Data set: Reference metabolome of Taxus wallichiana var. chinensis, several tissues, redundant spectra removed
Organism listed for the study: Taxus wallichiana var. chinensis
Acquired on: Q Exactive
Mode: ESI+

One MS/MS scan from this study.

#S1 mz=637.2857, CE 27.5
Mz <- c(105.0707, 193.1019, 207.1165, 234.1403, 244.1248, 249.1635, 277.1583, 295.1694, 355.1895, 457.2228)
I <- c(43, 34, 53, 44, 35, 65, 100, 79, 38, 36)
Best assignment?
Best ion formula, uncertain: C32H45O13+.
Assigned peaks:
- 105.0707 = C8H9+
- 193.1019 = C15H13+
- 207.1165 = C16H15+
- 234.1403 = C18H18+•
- 244.1248 = C19H16+•
- 249.1635 = C19H21+
- 277.1583 = C20H21O+
- 295.1694 = C20H23O2+
- 457.2228 = C26H33O7+
